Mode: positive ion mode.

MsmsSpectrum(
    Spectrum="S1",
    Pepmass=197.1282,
    ions=[(197.1272, 1000, "C10H17N2O2+ (precursor)"), (179.1437, 65), (179.1067, 123), (178.9355, 58), (169.8850, 21), (169.1002, 28), (161.1320, 21), (155.9762, 25), (155.1171, 81, "C8H15N2O+ (C2H2O lost)"), (155.0811, 294, "C7H11N2O2+ (C3H6 lost)"), (155.0415, 40), (154.9796, 34), (154.9286, 27), (141.0909, 127, "C8H13O2+ (C2H4N2 lost)"), (141.0696, 32), (138.0829, 25), (137.1057, 85), (136.9216, 87), (133.1060, 86), (123.0790, 24), (121.1064, 22), (114.9477, 41), (113.9508, 46), (113.0351, 295, "C4H5N2O2+ (C6H12 lost)"), (112.0519, 23), (111.0939, 23), (111.0567, 23), (98.9802, 27), (95.0639, 22), (95.0583, 29), (88.1140, 79), (84.0799, 45, "C5H10N+"), (69.0745, 22), (68.0167, 28), (67.0545, 58, "C5H7+"), (57.0736, 70)]
)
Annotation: Likely formula C10H16N2O2 ([M+H]+, ion C10H17N2O2+). Retention time: 18.0 min.

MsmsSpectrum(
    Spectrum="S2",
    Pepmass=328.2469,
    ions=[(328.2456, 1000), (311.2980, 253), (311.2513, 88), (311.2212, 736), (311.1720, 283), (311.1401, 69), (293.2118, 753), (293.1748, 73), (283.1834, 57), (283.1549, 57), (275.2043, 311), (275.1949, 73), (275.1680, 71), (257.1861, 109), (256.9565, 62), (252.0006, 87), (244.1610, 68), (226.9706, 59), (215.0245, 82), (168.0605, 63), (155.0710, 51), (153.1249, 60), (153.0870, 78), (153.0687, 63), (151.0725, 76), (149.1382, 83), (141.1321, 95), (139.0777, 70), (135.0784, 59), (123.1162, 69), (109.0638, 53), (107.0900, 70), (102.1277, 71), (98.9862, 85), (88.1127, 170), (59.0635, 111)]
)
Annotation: Precursor loses NH3 to 311.2212, H2O + NH3 to 293.2118. Small ions: 155.0710 C8H11O3+, 123.1162 C9H15+, 102.1277 C6H16N+, 88.1127 C5H14N+. Retention time: 18.4 min.

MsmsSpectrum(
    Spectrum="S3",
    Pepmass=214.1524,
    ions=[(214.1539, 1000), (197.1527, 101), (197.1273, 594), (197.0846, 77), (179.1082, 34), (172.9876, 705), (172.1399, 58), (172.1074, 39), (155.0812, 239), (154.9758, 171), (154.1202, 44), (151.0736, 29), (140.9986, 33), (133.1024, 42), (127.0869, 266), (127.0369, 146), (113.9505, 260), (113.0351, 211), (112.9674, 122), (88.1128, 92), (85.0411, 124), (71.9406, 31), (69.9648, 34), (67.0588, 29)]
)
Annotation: Precursor loses NH3 to 197.1273. Small ions: 88.1128 C5H14N+. Retention time: 16.9 min.

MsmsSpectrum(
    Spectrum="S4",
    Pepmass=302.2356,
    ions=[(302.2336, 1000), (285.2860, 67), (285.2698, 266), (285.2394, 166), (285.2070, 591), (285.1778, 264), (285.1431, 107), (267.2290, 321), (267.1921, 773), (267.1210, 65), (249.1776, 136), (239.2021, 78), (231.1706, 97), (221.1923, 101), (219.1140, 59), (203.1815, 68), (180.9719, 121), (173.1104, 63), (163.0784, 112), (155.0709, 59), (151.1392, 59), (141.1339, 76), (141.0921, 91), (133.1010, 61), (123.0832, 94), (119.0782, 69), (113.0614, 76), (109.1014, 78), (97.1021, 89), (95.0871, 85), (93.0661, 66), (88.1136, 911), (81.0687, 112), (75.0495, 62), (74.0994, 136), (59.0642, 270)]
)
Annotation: Small ions: 109.1014 C8H13+, 97.1021 C7H13+. Retention time: 17.8 min.

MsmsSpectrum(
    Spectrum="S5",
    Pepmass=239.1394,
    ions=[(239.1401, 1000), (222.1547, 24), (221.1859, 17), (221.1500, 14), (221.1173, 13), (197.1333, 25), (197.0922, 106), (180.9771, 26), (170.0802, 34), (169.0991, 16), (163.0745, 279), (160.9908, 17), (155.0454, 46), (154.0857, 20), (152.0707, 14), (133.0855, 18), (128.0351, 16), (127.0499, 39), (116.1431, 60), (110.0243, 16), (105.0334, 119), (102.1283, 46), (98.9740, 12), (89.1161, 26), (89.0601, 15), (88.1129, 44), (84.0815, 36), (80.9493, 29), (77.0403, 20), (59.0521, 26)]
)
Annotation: Candidate ion formulas, none certain: C12H19N2O3+, score 0.10. Precursor loses C3H6 to 197.0922. Small ions: 127.0499 C5H7N2O2+, 110.0243 C5H4NO2+, 102.1283 C6H16N+, 89.0601 C4H9O2+, 88.1129 C5H14N+, 84.0815 C5H10N+. Retention time: 16.8 min.

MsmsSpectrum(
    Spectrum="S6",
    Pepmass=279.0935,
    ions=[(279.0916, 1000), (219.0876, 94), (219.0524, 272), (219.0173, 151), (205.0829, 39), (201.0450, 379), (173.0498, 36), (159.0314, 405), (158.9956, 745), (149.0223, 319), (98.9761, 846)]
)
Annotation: Composition C18H16OP+; not identified further. Much of the strong signal is not assigned to this ion. Retention time: 18.6 min.

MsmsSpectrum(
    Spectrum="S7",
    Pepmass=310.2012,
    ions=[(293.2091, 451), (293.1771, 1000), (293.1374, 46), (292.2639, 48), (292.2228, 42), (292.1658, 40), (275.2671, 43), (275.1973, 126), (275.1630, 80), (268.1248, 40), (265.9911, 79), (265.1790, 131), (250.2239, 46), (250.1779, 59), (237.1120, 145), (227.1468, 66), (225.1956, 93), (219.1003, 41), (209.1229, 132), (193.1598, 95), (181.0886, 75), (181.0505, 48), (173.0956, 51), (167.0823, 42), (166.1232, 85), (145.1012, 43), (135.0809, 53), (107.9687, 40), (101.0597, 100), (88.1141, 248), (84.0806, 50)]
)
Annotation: Small ions: 166.1232 C10H16NO+, 135.0809 C9H11O+, 84.0806 C5H10N+. Retention time: 17.4 min.

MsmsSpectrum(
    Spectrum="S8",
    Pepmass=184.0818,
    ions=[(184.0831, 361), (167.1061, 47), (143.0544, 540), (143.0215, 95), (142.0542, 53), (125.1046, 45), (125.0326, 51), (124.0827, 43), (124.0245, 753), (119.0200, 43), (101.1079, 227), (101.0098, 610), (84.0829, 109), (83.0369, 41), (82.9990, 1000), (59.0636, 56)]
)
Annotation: Unknown. Retention time: 18.0 min.

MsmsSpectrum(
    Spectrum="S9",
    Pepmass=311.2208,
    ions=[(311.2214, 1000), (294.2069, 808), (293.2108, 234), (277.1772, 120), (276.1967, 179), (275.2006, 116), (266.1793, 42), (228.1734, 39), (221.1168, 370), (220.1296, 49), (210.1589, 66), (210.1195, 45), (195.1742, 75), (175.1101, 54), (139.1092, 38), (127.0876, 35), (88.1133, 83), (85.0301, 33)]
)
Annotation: Tentative composition C18H31O4+. Retention time: 17.2 min.

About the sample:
Species: Homo sapiens
Study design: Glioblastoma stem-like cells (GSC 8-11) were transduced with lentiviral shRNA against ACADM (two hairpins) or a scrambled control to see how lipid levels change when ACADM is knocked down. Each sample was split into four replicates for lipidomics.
Material: cultured cells
Genotype: ACADM knockdown (shACADM4)
Strain: GSC 8-11
Data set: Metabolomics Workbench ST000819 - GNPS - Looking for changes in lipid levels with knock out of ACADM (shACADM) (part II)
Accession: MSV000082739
